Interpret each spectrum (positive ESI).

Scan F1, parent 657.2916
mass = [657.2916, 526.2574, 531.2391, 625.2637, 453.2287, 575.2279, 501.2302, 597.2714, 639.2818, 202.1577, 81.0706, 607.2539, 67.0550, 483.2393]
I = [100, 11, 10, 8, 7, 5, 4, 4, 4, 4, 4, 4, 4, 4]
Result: C36H41N4O8+; most likely C36H40N4O8 as [M+H]+. No structure assigned. Class: Tetrapyrroles and derivatives. CE 27.5.
Structure candidates for C36H40N4O8 [M+H]+, most likely first: Cc1c2[nH]c(c1CCC(=O)O)C=c1[nH]c(c(CCC(=O)O)c1C)=Cc1[nH]c(c(CCC(=O)O)c1C)C=c1[nH]c(c(CCC(=O)O)c1C)=C2 18% | Cc1c2[nH]c(c1CCC(=O)O)C=c1[nH]c(c(CCC(=O)O)c1C)=Cc1[nH]c(c(C)c1CCC(=O)O)C=c1[nH]c(c(CCC(=O)O)c1C)=C2 5% | something else 77%
Peak formulas, by exact mass: m/z 657.2916 C36H41N4O8+ precursor | m/z 639.2818 C36H39N4O7+ | m/z 597.2714 C34H37N4O6+ | m/z 501.2302 C34H31NO3+• | m/z 81.0706 C6H9+ | m/z 67.0550 C5H7+

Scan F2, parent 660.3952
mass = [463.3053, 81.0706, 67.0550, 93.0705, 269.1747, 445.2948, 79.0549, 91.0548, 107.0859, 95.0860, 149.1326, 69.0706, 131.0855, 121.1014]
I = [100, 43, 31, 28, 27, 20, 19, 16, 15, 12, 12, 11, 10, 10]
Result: C33H58NO12+; most likely C33H54O12 as [M+NH4]+. No structure assigned. CE 27.5.
Peak formulas, by exact mass: m/z 463.3053 C27H43O6+ | m/z 269.1747 C15H25O4+ | m/z 149.1326 C11H17+ | m/z 131.0855 C10H11+ | m/z 121.1014 C9H13+ | m/z 107.0859 C8H11+ | m/z 95.0860 C7H11+ | m/z 93.0705 C7H9+ | m/z 91.0548 C7H7+ | m/z 81.0706 C6H9+ | m/z 79.0549 C6H7+ | m/z 69.0706 C5H9+ | m/z 67.0550 C5H7+

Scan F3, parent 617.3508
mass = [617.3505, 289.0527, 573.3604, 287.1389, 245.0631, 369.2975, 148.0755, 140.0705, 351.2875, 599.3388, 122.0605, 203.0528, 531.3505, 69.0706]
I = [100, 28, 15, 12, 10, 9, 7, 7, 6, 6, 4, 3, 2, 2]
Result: C29H54NaO12+; most likely C29H54O12 as [M+Na]+. No structure assigned. CE 27.5.
Peak formulas, by exact mass: m/z 617.3505 C29H54NaO12+ precursor | m/z 573.3604 C28H54NaO10+ | m/z 531.3505 C26H52NaO9+ | m/z 369.2975 C20H42NaO4+ | m/z 351.2875 C20H40NaO3+ | m/z 289.0527 C9H14NaO9+ | m/z 245.0631 C8H14NaO7+ | m/z 203.0528 C6H12NaO6+ | m/z 69.0706 C5H9+

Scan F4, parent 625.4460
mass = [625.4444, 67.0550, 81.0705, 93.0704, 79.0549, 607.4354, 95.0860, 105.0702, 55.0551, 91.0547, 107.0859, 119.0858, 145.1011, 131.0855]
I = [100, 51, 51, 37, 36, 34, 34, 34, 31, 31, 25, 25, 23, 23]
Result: Tentative composition C39H61O6+. CE 27.5.
Peak formulas, by exact mass: m/z 625.4444 C39H61O6+ precursor | m/z 607.4354 C39H59O5+ | m/z 145.1011 C11H13+ | m/z 131.0855 C10H11+ | m/z 119.0858 C9H11+ | m/z 107.0859 C8H11+ | m/z 105.0702 C8H9+ | m/z 95.0860 C7H11+ | m/z 93.0704 C7H9+ | m/z 91.0547 C7H7+ | m/z 81.0705 C6H9+ | m/z 79.0549 C6H7+ | m/z 67.0550 C5H7+ | m/z 55.0551 C4H7+

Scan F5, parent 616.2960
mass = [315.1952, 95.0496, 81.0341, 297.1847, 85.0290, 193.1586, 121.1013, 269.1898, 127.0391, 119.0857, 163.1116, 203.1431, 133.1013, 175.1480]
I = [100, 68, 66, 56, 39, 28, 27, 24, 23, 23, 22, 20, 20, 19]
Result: Tentative composition C29H46NO13+. CE 27.5.
Peak formulas, by exact mass: m/z 315.1952 C20H27O3+ | m/z 297.1847 C20H25O2+ | m/z 269.1898 C19H25O+ | m/z 203.1431 C14H19O+ | m/z 193.1586 C13H21O+ | m/z 175.1480 C13H19+ | m/z 163.1116 C11H15O+ | m/z 133.1013 C10H13+ | m/z 127.0391 C6H7O3+ | m/z 121.1013 C9H13+ | m/z 119.0857 C9H11+ | m/z 95.0496 C6H7O+ | m/z 85.0290 C4H5O2+ | m/z 81.0341 C5H5O+

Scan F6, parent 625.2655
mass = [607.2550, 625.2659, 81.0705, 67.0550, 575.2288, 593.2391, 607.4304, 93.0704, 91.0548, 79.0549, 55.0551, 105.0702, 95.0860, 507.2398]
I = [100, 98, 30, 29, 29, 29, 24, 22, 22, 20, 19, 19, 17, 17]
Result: Mass differences fit H2O to 607.2550, CH4O to 593.2391. Tentative formulas, best first: C34H41O11+ (80% of fragment height); C35H37N4O7+ (76% of fragment height). Top candidate: [M+H]+ of C34H40O11. If C34H41O11+: assigned ions: 607.2550 C34H39O10+, 593.2391 C33H37O10+, 575.2288 C33H35O9+, 507.2398 C30H35O7+, 105.0702 C8H9+, 95.0860 C7H11+, 93.0704 C7H9+, 91.0548 C7H7+, 81.0705 C6H9+, 79.0549 C6H7+, 67.0550 C5H7+, 55.0551 C4H7+. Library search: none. CE 27.5.

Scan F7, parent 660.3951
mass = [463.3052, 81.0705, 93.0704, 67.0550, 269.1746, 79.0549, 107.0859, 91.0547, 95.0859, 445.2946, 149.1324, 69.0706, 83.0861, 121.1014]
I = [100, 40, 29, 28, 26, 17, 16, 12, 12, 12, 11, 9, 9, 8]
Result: C33H58NO12+; most likely C33H54O12 as [M+NH4]+. No structure assigned. CE 27.5.
Peak formulas, by exact mass: m/z 463.3052 C27H43O6+ | m/z 269.1746 C15H25O4+ | m/z 149.1324 C11H17+ | m/z 121.1014 C9H13+ | m/z 107.0859 C8H11+ | m/z 95.0859 C7H11+ | m/z 93.0704 C7H9+ | m/z 91.0547 C7H7+ | m/z 83.0861 C6H11+ | m/z 81.0705 C6H9+ | m/z 79.0549 C6H7+ | m/z 69.0706 C5H9+ | m/z 67.0550 C5H7+

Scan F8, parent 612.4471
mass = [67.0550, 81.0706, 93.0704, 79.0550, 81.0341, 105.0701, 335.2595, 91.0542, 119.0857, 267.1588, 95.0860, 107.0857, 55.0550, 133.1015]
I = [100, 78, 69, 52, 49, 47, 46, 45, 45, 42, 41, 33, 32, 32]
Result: C34H62NO8+; most likely C34H58O8 as [M+NH4]+. No structure assigned. CE 27.5.
Peak formulas, by exact mass: m/z 335.2595 C21H35O3+ | m/z 267.1588 C15H23O4+ | m/z 133.1015 C10H13+ | m/z 119.0857 C9H11+ | m/z 107.0857 C8H11+ | m/z 105.0701 C8H9+ | m/z 95.0860 C7H11+ | m/z 93.0704 C7H9+ | m/z 91.0542 C7H7+ | m/z 81.0706 C6H9+ | m/z 81.0341 C5H5O+ | m/z 79.0550 C6H7+ | m/z 67.0550 C5H7+ | m/z 55.0550 C4H7+

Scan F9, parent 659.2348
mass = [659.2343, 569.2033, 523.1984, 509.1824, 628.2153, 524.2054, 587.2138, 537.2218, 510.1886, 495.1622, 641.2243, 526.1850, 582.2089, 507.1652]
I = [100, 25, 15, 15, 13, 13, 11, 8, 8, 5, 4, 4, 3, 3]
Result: Mass differences fit H2O to 641.2243. Tentative formulas, best first: C31H41ClN2NaO10+ (97% of fragment height). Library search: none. CE 27.5.

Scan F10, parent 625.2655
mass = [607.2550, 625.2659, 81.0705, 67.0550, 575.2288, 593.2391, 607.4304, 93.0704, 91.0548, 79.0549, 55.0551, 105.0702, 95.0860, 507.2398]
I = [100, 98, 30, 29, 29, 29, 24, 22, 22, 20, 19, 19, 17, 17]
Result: Mass differences fit H2O to 607.2550, CH4O to 593.2391. Tentative formulas, best first: C34H41O11+ (80% of fragment height); C35H37N4O7+ (76% of fragment height). Top candidate: [M+H]+ of C34H40O11. If C34H41O11+: fragments: 607.2550 C34H39O10+, 593.2391 C33H37O10+, 575.2288 C33H35O9+, 507.2398 C30H35O7+, 105.0702 C8H9+, 95.0860 C7H11+, 93.0704 C7H9+, 91.0548 C7H7+, 81.0705 C6H9+, 79.0549 C6H7+, 67.0550 C5H7+, 55.0551 C4H7+. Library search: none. CE 27.5.

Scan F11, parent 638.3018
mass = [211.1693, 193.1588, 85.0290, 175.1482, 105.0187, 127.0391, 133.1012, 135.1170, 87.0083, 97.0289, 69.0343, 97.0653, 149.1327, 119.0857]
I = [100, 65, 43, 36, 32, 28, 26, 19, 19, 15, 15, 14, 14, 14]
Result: C28H48NO15+; most likely C28H44O15 as [M+NH4]+. No structure assigned. CE 27.5.
Peak formulas, by exact mass: m/z 211.1693 C13H23O2+ | m/z 193.1588 C13H21O+ | m/z 175.1482 C13H19+ | m/z 149.1327 C11H17+ | m/z 135.1170 C10H15+ | m/z 133.1012 C10H13+ | m/z 127.0391 C6H7O3+ | m/z 119.0857 C9H11+ | m/z 105.0187 C3H5O4+ | m/z 97.0653 C6H9O+ | m/z 97.0289 C5H5O2+ | m/z 87.0083 C3H3O3+ | m/z 85.0290 C4H5O2+ | m/z 69.0343 C4H5O+

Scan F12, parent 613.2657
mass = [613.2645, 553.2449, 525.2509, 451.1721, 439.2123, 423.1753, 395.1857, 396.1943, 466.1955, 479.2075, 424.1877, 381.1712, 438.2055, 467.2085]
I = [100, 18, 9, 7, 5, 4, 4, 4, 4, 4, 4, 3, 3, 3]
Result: Mass differences fit C2H4O2 to 553.2449, C6H10O4 to 467.2085. No confident formula. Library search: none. CE 27.5.

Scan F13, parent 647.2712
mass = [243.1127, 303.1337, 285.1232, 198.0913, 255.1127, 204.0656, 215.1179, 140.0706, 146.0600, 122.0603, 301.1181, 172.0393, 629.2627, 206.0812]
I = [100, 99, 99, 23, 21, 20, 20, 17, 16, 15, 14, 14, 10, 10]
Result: Mass differences fit H2O to 629.2627. Small ions: 140.0706 C7H10NO2+, 122.0603 C7H8NO+. Tentative formulas, best first: C34H39N4O9+ (100% of fragment height). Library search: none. CE 27.5.

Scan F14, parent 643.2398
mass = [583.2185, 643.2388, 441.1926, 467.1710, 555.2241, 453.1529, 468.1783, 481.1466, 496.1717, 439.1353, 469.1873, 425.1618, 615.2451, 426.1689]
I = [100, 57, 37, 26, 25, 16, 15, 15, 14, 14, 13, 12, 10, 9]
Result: C34H35N4O9+; most likely C34H34N4O9 as [M+H]+. No structure assigned. CE 27.5.
Peak formulas, by exact mass: m/z 643.2388 C34H35N4O9+ precursor | m/z 615.2451 C33H35N4O8+ | m/z 583.2185 C32H31N4O7+ | m/z 555.2241 C31H31N4O6+ | m/z 496.1717 C25H26N3O8+ | m/z 468.1783 C24H26N3O7+ | m/z 453.1529 C23H23N3O7+• | m/z 425.1618 C25H21N4O3+

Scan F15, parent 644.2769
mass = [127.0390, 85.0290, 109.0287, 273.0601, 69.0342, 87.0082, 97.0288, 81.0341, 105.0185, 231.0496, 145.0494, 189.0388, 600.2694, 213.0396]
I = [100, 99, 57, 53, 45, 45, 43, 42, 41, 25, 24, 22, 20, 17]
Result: Small ions: 127.0390 C6H7O3+, 109.0287 C6H5O2+, 105.0185 C3H5O4+, 97.0288 C5H5O2+, 87.0082 C3H3O3+, 85.0290 C4H5O2+, 81.0341 C5H5O+. No confident formula. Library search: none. CE 27.5.

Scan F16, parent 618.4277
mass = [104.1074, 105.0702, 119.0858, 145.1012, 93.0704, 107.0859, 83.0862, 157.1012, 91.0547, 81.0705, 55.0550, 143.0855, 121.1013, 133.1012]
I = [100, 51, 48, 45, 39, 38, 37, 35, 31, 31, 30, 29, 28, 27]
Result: Small ions: 157.1012 C12H13+, 145.1012 C11H13+, 143.0855 C11H11+, 133.1012 C10H13+, 121.1013 C9H13+, 119.0858 C9H11+, 107.0859 C8H11+, 105.0702 C8H9+, 104.1074 C5H14NO+, 93.0704 C7H9+, 91.0547 C7H7+, 83.0862 C6H11+, 81.0705 C6H9+. No confident formula. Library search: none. CE 27.5.

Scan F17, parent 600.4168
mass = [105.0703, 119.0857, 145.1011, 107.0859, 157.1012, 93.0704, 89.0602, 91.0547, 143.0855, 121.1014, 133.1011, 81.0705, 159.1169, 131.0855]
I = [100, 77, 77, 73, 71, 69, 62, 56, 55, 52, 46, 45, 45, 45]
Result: Small ions: 159.1169 C12H15+, 157.1012 C12H13+, 145.1011 C11H13+, 143.0855 C11H11+, 133.1011 C10H13+, 131.0855 C10H11+, 121.1014 C9H13+, 119.0857 C9H11+, 107.0859 C8H11+, 105.0703 C8H9+, 93.0704 C7H9+, 91.0547 C7H7+, 89.0602 C4H9O2+, 81.0705 C6H9+. No confident formula. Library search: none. CE 27.5.

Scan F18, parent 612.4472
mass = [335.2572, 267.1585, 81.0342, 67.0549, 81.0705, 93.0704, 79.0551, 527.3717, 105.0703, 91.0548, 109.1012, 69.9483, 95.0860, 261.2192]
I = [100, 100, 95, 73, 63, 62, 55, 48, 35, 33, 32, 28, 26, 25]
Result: Tentative composition C34H62NO8+. CE 27.5.
Peak formulas, by exact mass: m/z 267.1585 C15H23O4+ | m/z 109.1012 C8H13+ | m/z 105.0703 C8H9+ | m/z 95.0860 C7H11+ | m/z 93.0704 C7H9+ | m/z 91.0548 C7H7+ | m/z 81.0705 C6H9+ | m/z 81.0342 C5H5O+ | m/z 79.0551 C6H7+ | m/z 67.0549 C5H7+

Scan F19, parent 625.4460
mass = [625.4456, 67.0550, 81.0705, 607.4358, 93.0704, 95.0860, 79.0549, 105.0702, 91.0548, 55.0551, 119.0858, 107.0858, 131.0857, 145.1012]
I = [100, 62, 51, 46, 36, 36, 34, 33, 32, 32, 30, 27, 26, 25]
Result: Tentative composition C39H61O6+. CE 27.5.
Peak formulas, by exact mass: m/z 625.4456 C39H61O6+ precursor | m/z 607.4358 C39H59O5+ | m/z 145.1012 C11H13+ | m/z 131.0857 C10H11+ | m/z 119.0858 C9H11+ | m/z 107.0858 C8H11+ | m/z 105.0702 C8H9+ | m/z 95.0860 C7H11+ | m/z 93.0704 C7H9+ | m/z 91.0548 C7H7+ | m/z 81.0705 C6H9+ | m/z 79.0549 C6H7+ | m/z 67.0550 C5H7+ | m/z 55.0551 C4H7+

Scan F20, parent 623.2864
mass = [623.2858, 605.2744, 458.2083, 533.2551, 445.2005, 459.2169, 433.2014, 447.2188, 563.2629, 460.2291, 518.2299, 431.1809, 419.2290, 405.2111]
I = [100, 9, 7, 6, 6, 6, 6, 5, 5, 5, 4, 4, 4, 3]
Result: Tentative composition C36H39N4O6+. CE 27.5.
Peak formulas, by exact mass: m/z 623.2858 C36H39N4O6+ precursor | m/z 533.2551 C33H33N4O3+ | m/z 518.2299 C29H32N3O6+ | m/z 460.2291 C32H30NO2+ | m/z 459.2169 C29H31O5+ | m/z 458.2083 C27H28N3O4+ | m/z 433.2014 C27H29O5+ | m/z 431.1809 C34H23+ | m/z 419.2290 C21H31N4O5+

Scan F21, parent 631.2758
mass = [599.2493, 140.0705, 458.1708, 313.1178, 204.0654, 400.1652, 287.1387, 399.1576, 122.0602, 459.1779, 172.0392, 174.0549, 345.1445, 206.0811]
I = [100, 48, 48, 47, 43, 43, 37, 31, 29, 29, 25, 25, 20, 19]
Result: [M+H]+ of C34H38N4O8; a weak lead is C=CC1=C(C)C(=Cc2[nH]c(C3c4[nH]c(CC5NC(=O)C(C)=C5CCO)c(C)c4C(=O)C3C(=O)OC)c(CCC(=O)O)c2C)NC1=O or something close to it. Class: Tetrapyrroles and derivatives. CE 27.5.
Structure candidates for C34H38N4O8 [M+H]+, most likely first: C=CC1=C(C)C(=Cc2[nH]c(C3c4[nH]c(CC5NC(=O)C(C)=C5CCO)c(C)c4C(=O)C3C(=O)OC)c(CCC(=O)O)c2C)NC1=O 38% | C=CC1=C(C)C(c2[nH]c(C3c4[nH]c(Cc5[nH]c(C=O)c(C)c5CCO)c(C)c4C(=O)C3C(=O)OC)c(CCC(=O)O)c2C)NC1=O 6% | something else 56%
Peak formulas, by exact mass: m/z 599.2493 C33H35N4O7+ | m/z 459.1779 C23H27N2O8+ | m/z 458.1708 C26H24N3O5+ | m/z 400.1652 C24H22N3O3+ | m/z 399.1576 C24H21N3O3+• | m/z 345.1445 C18H21N2O5+ | m/z 313.1178 C17H17N2O4+ | m/z 287.1387 C16H19N2O3+ | m/z 206.0811 C11H12NO3+ | m/z 204.0654 C11H10NO3+ | m/z 174.0549 C10H8NO2+ | m/z 172.0392 C10H6NO2+ | m/z 140.0705 C7H10NO2+ | m/z 122.0602 C7H8NO+

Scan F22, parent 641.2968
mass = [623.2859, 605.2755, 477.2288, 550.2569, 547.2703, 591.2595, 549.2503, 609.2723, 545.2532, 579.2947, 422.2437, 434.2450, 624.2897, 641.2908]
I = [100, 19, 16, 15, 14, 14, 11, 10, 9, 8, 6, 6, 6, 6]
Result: C36H41N4O7+; most likely C36H40N4O7 as [M+H]+. No structure assigned. Class: Tetrapyrroles and derivatives. CE 27.5.
Peak formulas, by exact mass: m/z 641.2908 C36H41N4O7+ precursor | m/z 623.2859 C36H39N4O6+ | m/z 609.2723 C35H37N4O6+ | m/z 605.2755 C36H37N4O5+ | m/z 591.2595 C35H35N4O5+ | m/z 550.2569 C30H36N3O7+ | m/z 549.2503 C33H33N4O4+ | m/z 545.2532 C33H37O7+ | m/z 434.2450 C26H32N3O3+ | m/z 422.2437 C25H32N3O3+

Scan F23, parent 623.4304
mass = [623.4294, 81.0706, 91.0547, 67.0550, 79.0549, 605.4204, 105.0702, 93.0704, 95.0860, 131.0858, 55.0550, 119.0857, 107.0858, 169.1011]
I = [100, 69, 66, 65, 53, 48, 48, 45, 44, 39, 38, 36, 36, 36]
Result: Mass differences fit H2O to 605.4204. Small ions: 169.1011 C13H13+, 131.0858 C10H11+, 119.0857 C9H11+, 107.0858 C8H11+, 105.0702 C8H9+, 95.0860 C7H11+, 93.0704 C7H9+, 91.0547 C7H7+, 79.0549 C6H7+. No confident formula. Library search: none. CE 27.5.

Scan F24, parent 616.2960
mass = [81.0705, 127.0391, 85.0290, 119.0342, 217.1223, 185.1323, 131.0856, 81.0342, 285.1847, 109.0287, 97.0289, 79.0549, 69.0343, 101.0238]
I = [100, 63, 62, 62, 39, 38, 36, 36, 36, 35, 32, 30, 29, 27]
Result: Tentative composition C29H46NO13+. CE 27.5.
Peak formulas, by exact mass: m/z 285.1847 C19H25O2+ | m/z 217.1223 C14H17O2+ | m/z 185.1323 C14H17+ | m/z 131.0856 C10H11+ | m/z 127.0391 C6H7O3+ | m/z 119.0342 C4H7O4+ | m/z 109.0287 C6H5O2+ | m/z 101.0238 C4H5O3+ | m/z 97.0289 C5H5O2+ | m/z 85.0290 C4H5O2+ | m/z 81.0705 C6H9+ | m/z 81.0342 C5H5O+ | m/z 79.0549 C6H7+ | m/z 69.0343 C4H5O+

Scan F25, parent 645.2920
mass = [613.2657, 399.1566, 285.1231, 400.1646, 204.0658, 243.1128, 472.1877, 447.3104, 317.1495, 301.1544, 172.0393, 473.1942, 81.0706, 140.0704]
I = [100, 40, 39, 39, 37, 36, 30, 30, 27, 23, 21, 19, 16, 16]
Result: Mass differences fit CH4O to 613.2657. Small ions: 140.0704 C7H10NO2+. No confident formula. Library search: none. CE 27.5.

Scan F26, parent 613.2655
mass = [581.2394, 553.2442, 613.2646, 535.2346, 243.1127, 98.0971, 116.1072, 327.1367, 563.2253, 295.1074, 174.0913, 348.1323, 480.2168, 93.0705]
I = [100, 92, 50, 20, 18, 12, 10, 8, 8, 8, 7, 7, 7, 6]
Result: C34H37N4O7+; most likely C34H36N4O7 as [M+H]+. No structure assigned. Class: Tetrapyrroles and derivatives. CE 27.5.
Peak formulas, by exact mass: m/z 613.2646 C34H37N4O7+ precursor | m/z 581.2394 C33H33N4O6+ | m/z 553.2442 C32H33N4O5+ | m/z 535.2346 C32H31N4O4+ | m/z 480.2168 C31H30NO4+ | m/z 295.1074 C17H15N2O3+ | m/z 243.1127 C14H15N2O2+ | m/z 174.0913 C11H12NO+ | m/z 116.1072 C6H14NO+ | m/z 98.0971 C6H12N+ | m/z 93.0705 C7H9+

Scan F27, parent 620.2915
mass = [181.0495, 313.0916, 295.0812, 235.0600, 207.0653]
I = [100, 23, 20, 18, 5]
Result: Tentative composition C28H46NO14+. CE 27.5.
Peak formulas, by exact mass: m/z 313.0916 C14H17O8+ | m/z 295.0812 C14H15O7+ | m/z 235.0600 C12H11O5+ | m/z 207.0653 C11H11O4+ | m/z 181.0495 C9H9O4+

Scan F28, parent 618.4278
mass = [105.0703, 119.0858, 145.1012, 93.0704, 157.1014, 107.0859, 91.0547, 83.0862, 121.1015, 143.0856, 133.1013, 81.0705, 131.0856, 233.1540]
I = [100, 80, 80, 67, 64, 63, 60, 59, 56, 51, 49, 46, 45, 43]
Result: Small ions: 157.1014 C12H13+, 145.1012 C11H13+, 143.0856 C11H11+, 133.1013 C10H13+, 131.0856 C10H11+, 121.1015 C9H13+, 119.0858 C9H11+, 107.0859 C8H11+, 105.0703 C8H9+, 93.0704 C7H9+, 91.0547 C7H7+, 83.0862 C6H11+, 81.0705 C6H9+. Tentative formulas, best first: C36H61NO5P+ (96% of fragment height). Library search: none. CE 27.5.

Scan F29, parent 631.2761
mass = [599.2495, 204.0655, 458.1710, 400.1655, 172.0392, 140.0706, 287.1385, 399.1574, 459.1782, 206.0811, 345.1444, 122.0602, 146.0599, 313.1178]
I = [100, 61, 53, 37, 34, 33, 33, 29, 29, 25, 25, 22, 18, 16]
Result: [M+H]+ of C34H38N4O8; a weak lead is C=CC1=C(C)C(=Cc2[nH]c(C3c4[nH]c(CC5NC(=O)C(C)=C5CCO)c(C)c4C(=O)C3C(=O)OC)c(CCC(=O)O)c2C)NC1=O or something close to it. Class: Tetrapyrroles and derivatives. CE 27.5.
Structure candidates for C34H38N4O8 [M+H]+, most likely first: C=CC1=C(C)C(=Cc2[nH]c(C3c4[nH]c(CC5NC(=O)C(C)=C5CCO)c(C)c4C(=O)C3C(=O)OC)c(CCC(=O)O)c2C)NC1=O 38% | C=CC1=C(C)C(c2[nH]c(C3c4[nH]c(Cc5[nH]c(C=O)c(C)c5CCO)c(C)c4C(=O)C3C(=O)OC)c(CCC(=O)O)c2C)NC1=O 6% | something else 56%
Peak formulas, by exact mass: m/z 599.2495 C33H35N4O7+ | m/z 459.1782 C23H27N2O8+ | m/z 458.1710 C26H24N3O5+ | m/z 400.1655 C24H22N3O3+ | m/z 399.1574 C24H21N3O3+• | m/z 345.1444 C18H21N2O5+ | m/z 313.1178 C17H17N2O4+ | m/z 287.1385 C16H19N2O3+ | m/z 206.0811 C11H12NO3+ | m/z 204.0655 C11H10NO3+ | m/z 172.0392 C10H6NO2+ | m/z 146.0599 C9H8NO+ | m/z 140.0706 C7H10NO2+ | m/z 122.0602 C7H8NO+

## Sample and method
Species named by the depositors: Leonurus japonicus
Acquired on: Q Exactive
Study: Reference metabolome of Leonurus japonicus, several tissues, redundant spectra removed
